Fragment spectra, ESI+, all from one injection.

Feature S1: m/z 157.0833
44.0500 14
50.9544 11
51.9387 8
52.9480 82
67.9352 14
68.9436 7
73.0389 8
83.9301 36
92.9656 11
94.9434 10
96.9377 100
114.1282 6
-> Likely inorganic or metal-containing ion. (p = 0.80). Elutes at 3438 s.

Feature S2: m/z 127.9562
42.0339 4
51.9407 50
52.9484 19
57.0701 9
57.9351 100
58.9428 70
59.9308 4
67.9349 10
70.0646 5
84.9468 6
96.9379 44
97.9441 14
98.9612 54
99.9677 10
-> Likely inorganic or metal-containing ion. (p = 0.80). Elutes at 3453 s.

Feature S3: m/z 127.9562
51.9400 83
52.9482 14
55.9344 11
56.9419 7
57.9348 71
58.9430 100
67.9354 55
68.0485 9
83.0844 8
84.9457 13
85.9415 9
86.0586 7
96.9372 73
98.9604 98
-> Likely inorganic or metal-containing ion. (p = 0.80). Elutes at 3489 s.

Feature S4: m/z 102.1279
41.0383 8 C3H5+ loss of C3H11N
44.0500 17 C2H6N+ loss of C4H10
46.0286 9
46.0653 96 C2H8N+ loss of C4H8
57.0695 8 C4H9+ loss of C2H7N
58.0650 100 C3H8N+ loss of C3H8
72.0803 20 C4H10N+ loss of C2H6
72.9374 4
74.0966 72 C4H12N+ loss of C2H4
102.1281 40 C6H16N+ (precursor)
-> [M+H]+ of C6H15N; a weak lead is Triethylamine, CCN(CC)CC or something close to it. Likely class: Organonitrogen compounds. (p = 0.50). Elutes at 3492 s.
Possible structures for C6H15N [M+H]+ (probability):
- Triethylamine, CCN(CC)CC, p=48%
- other, p=52%

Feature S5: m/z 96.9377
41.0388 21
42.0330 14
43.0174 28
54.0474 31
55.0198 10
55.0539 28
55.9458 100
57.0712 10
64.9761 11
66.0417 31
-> No annotation. Elutes at 3494 s.

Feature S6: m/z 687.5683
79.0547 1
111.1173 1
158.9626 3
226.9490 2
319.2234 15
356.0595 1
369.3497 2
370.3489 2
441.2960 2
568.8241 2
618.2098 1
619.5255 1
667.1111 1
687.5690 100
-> By mass alone: 111.1173 C8H15+, 79.0547 C6H7+. Elutes at 3494 s.

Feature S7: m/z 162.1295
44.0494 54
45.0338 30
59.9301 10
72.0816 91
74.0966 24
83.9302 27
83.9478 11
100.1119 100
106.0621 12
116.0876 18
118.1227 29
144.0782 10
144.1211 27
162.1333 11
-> Losses from the precursor: C2H6O to 116.0876. By mass alone: 100.1119 C6H14N+, 74.0966 C4H12N+, 44.0494 C2H6N+. Elutes at 3501 s.

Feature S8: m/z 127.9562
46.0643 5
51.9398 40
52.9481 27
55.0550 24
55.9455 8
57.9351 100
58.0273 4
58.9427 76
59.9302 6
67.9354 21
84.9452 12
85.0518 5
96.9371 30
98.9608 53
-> Likely inorganic or metal-containing ion. (p = 0.80). Elutes at 3527 s.

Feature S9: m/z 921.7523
575.4907 1 C33H67O7+
576.5053 1
639.4822 2
648.5125 2
921.7494 100 C57H102NaO7+ (precursor)
-> Best ion formula, uncertain: C57H102NaO7+. Likely class: Glycerolipids. Another ion of the same compound would help confirm this. (p = 0.82). Elutes at 3527 s.

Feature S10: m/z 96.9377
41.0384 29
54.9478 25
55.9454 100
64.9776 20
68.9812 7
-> Likely inorganic or metal-containing ion. (p = 0.80). Elutes at 3529 s.

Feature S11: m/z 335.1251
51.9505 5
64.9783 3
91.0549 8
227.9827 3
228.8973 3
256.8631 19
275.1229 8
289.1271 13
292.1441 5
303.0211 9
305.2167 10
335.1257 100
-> Best ion formula, uncertain: C19H20NaO4+. Elutes at 3534 s.

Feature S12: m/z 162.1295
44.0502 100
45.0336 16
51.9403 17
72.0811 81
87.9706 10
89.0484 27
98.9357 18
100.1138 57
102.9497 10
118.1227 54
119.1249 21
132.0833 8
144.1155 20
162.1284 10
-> By mass alone: 72.0811 C4H10N+, 44.0502 C2H6N+. Elutes at 3539 s.

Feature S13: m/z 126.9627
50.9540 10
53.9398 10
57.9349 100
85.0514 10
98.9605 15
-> Likely inorganic or metal-containing ion. (p = 0.80). Elutes at 3539 s.

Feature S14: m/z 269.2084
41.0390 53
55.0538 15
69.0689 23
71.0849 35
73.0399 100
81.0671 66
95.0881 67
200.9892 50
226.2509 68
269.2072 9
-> By mass alone: 71.0849 C5H11+, 69.0689 C5H9+, 55.0538 C4H7+, 41.0390 C3H5+. Elutes at 3551 s.

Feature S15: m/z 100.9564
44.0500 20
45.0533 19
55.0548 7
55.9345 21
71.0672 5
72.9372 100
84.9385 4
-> Likely inorganic or metal-containing ion. (p = 0.80). Elutes at 3553 s.

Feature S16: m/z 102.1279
41.0386 7 C3H5+ loss of C3H11N
44.0498 6 C2H6N+ loss of C4H10
46.0656 31 C2H8N+ loss of C4H8
57.0697 9 C4H9+ loss of C2H7N
58.0656 100 C3H8N+ loss of C3H8
72.0811 20 C4H10N+ loss of C2H6
74.0966 40 C4H12N+ loss of C2H4
102.1275 44 C6H16N+ (precursor)
-> [M+H]+ of C6H15N; a weak lead is Triethylamine, CCN(CC)CC or something close to it. Likely class: Organonitrogen compounds. (p = 0.50). Elutes at 3558 s.
Possible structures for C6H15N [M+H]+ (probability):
- Triethylamine, CCN(CC)CC, p=48%
- other, p=52%

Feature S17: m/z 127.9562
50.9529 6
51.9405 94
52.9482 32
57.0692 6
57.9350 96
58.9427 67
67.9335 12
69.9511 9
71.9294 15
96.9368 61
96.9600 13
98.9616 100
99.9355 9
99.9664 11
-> Likely inorganic or metal-containing ion. (p = 0.80). Elutes at 3560 s.

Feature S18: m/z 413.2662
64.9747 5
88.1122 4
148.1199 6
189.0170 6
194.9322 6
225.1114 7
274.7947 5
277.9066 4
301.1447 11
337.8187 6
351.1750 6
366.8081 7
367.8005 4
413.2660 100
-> C24H38NaO4+; most likely C24H38O4 as [M+Na]+. No structure assigned. Elutes at 3566 s.

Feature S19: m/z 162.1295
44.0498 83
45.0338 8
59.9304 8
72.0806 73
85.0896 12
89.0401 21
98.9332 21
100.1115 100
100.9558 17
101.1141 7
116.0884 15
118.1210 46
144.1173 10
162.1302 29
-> Losses from the precursor: C2H6O to 116.0884. By mass alone: 100.1115 C6H14N+, 72.0806 C4H10N+, 44.0498 C2H6N+. Elutes at 3574 s.

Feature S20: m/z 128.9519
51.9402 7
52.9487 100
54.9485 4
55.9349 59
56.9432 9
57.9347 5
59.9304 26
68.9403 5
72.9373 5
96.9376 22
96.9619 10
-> Likely inorganic or metal-containing ion. (p = 0.80). Elutes at 3605 s.

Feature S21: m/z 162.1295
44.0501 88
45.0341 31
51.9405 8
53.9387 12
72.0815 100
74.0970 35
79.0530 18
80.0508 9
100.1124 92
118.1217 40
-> By mass alone: 100.1124 C6H14N+, 44.0501 C2H6N+. Elutes at 3606 s.

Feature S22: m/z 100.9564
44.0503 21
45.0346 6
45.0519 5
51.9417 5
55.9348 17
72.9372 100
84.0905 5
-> Likely inorganic or metal-containing ion. (p = 0.80). Elutes at 3609 s.

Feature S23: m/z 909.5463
46.0638 2
57.0689 3 C4H9+
158.9675 2
265.0090 4
283.0175 12 C6H13NaO9P+
284.0201 3
467.3696 2
627.5434 2
649.4642 3
649.5128 6
650.5084 1
667.4899 2
744.8521 1
909.5419 100 C47H83NaO13P+ (precursor)
-> Probably PI 38:4, C47H83O13P, as [M+Na]+. (p = 0.84). Elutes at 3618 s.

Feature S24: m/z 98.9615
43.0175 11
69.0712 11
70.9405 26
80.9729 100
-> Likely inorganic or metal-containing ion. (p = 0.80). Elutes at 3618 s.

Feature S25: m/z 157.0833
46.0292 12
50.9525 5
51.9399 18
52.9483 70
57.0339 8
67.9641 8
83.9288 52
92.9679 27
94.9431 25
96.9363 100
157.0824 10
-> Likely inorganic or metal-containing ion. (p = 0.80). Elutes at 3620 s.

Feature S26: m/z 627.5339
71.0861 11 C5H11+
109.1007 5 C8H13+
123.1137 4
125.0975 5
131.0853 7 C10H11+
133.1018 3 C10H13+
145.1022 4 C11H13+
177.1640 5 C13H21+
210.1434 4
226.9526 10
341.2075 4
341.3026 54 C21H41O3+
407.3499 4 C26H47O3+
627.5344 100 C41H71O4+ (precursor)
-> Best ion formula, uncertain: C41H71O4+. (p = 0.63). Elutes at 3622 s.

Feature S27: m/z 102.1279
44.0502 12 C2H6N+ loss of C4H10
46.0653 49 C2H8N+ loss of C4H8
57.0700 13 C4H9+ loss of C2H7N
58.0652 100 C3H8N+ loss of C3H8
72.0803 17 C4H10N+ loss of C2H6
74.0963 60 C4H12N+ loss of C2H4
102.1273 51 C6H16N+ (precursor)
-> [M+H]+ of C6H15N; a weak lead is Triethylamine, CCN(CC)CC or something close to it. Likely class: Organonitrogen compounds. (p = 0.50). Elutes at 3623 s.
Possible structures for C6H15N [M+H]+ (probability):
- Triethylamine, CCN(CC)CC, p=48%
- other, p=52%

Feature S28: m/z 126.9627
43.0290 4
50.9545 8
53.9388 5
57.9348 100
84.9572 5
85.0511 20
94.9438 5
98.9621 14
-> Likely inorganic or metal-containing ion. (p = 0.80). Elutes at 3626 s.

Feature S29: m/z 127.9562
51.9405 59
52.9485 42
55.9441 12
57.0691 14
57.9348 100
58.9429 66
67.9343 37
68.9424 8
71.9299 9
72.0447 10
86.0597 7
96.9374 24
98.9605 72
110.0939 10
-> Likely inorganic or metal-containing ion. (p = 0.80). Elutes at 3626 s.

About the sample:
Source: Homo sapiens
Instrument: 6545 Q-TOF LC/MS
Project: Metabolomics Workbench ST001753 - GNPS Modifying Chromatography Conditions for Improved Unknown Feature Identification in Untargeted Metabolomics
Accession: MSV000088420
